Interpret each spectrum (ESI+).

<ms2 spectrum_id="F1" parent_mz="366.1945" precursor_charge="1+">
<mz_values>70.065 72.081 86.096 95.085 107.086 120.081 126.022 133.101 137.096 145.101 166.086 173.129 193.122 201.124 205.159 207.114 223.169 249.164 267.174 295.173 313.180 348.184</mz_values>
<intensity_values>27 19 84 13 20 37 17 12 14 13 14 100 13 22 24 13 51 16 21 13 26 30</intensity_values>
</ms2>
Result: Tentative composition C16H32NO6S+. This ion alone may not settle the call. RT = 2.5 min.
Peak formulas, by exact mass: 70.065: C4H8N+ | 72.081: C4H10N+ | 86.096: C5H12N+ | 95.085: C7H11+ | 107.086: C8H11+ | 120.081: C8H10N+ | 126.022: C2H8NO3S+ | 133.101: C10H13+ | 137.096: C9H13O+ | 145.101: C11H13+ | 166.086: C9H12NO2+ | 193.122: C12H17O2+ | 205.159: C14H21O+ | 223.169: C14H23O2+ | 348.184: C16H30NO5S+ loss of H2O

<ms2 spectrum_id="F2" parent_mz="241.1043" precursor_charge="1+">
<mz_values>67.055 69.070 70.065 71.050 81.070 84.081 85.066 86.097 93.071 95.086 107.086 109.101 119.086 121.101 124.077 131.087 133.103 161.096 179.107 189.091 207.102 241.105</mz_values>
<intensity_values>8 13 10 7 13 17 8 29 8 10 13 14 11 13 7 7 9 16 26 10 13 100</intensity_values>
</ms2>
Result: Small ions: 109.101 C8H13+, 95.086 C7H11+, 86.097 C5H12N+, 85.066 C5H9O+, 84.081 C5H10N+, 81.070 C6H9+, 71.050 C4H7O+, 69.070 C5H9+, 67.055 C5H7+. Often a marker: 86.097 (leucine or isoleucine immonium), 84.081 (lysine or pipecolate immonium); isomers are possible. RT = 2.5 min

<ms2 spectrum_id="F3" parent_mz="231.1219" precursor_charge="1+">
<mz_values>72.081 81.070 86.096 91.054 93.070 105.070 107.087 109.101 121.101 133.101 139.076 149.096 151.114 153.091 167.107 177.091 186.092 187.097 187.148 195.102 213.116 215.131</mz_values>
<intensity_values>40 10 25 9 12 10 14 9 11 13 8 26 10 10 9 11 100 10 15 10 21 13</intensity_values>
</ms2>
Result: Precursor loses 3 H2O to 177.091. Small ions: 133.101 C10H13+, 109.101 C8H13+, 105.070 C8H9+, 93.070 C7H9+, 91.054 C7H7+, 86.096 C5H12N+, 81.070 C6H9+, 72.081 C4H10N+. RT = 2.5 min

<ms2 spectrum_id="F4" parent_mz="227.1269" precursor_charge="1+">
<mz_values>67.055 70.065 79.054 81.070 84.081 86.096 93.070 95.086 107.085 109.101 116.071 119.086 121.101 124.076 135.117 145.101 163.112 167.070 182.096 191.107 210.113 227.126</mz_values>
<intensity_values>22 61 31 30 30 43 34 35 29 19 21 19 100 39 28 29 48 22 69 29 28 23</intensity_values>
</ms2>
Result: Precursor loses 2 H2O to 191.107, CH2O2 + H2O to 163.112, C5H8O4 to 95.086, C6H10O4 to 81.070. Small ions: 135.117 C10H15+, 119.086 C9H11+, 109.101 C8H13+, 107.085 C8H11+, 95.086 C7H11+, 93.070 C7H9+, 86.096 C5H12N+, 84.081 C5H10N+, 81.070 C6H9+, 79.054 C6H7+, 70.065 C4H8N+, 67.055 C5H7+. Often a marker: 86.096 (leucine or isoleucine immonium), 84.081 (lysine or pipecolate immonium), 70.065 (proline immonium); isomers are possible. RT = 2.5 min

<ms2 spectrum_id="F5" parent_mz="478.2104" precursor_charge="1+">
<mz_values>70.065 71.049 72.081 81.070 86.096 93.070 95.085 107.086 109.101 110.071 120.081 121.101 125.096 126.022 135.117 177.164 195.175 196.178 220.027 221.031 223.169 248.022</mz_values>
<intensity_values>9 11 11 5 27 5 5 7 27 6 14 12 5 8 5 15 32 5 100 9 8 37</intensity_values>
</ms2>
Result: Small ions: 120.081 C8H10N+, 109.101 C8H13+, 107.086 C8H11+, 86.096 C5H12N+, 72.081 C4H10N+, 70.065 C4H8N+. Often a marker: 86.096 (leucine or isoleucine immonium); isomers are possible. RT = 2.5 min

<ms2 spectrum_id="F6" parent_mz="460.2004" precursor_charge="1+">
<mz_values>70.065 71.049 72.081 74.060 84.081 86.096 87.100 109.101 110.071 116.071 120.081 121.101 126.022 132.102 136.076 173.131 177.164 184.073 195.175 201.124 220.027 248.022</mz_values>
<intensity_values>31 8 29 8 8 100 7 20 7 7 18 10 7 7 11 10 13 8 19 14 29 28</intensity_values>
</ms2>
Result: Small ions: 120.081 C8H10N+, 116.071 C5H10NO2+, 109.101 C8H13+, 86.096 C5H12N+, 84.081 C5H10N+, 74.060 C3H8NO+, 72.081 C4H10N+, 70.065 C4H8N+. Often a marker: 120.081 (phenylalanine immonium), 70.065 (proline immonium); isomers are possible. RT = 2.5 min

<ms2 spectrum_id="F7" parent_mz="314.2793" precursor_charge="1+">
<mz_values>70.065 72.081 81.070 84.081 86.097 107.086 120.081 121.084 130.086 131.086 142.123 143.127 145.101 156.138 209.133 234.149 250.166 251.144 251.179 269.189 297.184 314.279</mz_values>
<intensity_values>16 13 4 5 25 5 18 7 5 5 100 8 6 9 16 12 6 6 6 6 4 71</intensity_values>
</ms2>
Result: Small ions: 107.086 C8H11+, 86.097 C5H12N+, 84.081 C5H10N+, 72.081 C4H10N+, 70.065 C4H8N+. Often a marker: 86.097 (leucine or isoleucine immonium), 70.065 (proline immonium); isomers are possible. Candidate ion formulas, none certain: C17H36N3O2+, score 0.09. RT = 2.6 min

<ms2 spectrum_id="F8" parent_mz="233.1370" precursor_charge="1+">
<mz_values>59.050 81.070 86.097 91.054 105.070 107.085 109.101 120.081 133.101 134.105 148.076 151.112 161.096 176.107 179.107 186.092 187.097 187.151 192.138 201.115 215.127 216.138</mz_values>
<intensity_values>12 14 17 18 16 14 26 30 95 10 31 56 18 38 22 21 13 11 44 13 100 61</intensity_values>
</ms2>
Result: Precursor loses H2O to 215.127, 3 H2O to 179.107. Small ions: 133.101 C10H13+, 120.081 C8H10N+, 109.101 C8H13+, 107.085 C8H11+, 105.070 C8H9+, 91.054 C7H7+, 86.097 C5H12N+, 81.070 C6H9+, 59.050 C3H7O+. Often a marker: 120.081 (phenylalanine immonium), 91.054 (benzyl or tropylium), 86.097 (leucine or isoleucine immonium); isomers are possible. RT = 2.6 min

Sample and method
Sample origin: Mus musculus
Acquired on: Q-Exactive
Preparation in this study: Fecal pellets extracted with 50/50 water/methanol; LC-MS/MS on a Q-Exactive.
This injection: extract: 50/50 water/methanol; medium: high-fat diet; cage: 11; time: collection 2; latitude and longitude as deposited: 32.84 N, 117.26 W; treatment: room air control; genotype: LDLR knockout; setting: On counter; material: feces; dose: 4 weeks
Dataset: Mouse Fecal Metabolites
Repository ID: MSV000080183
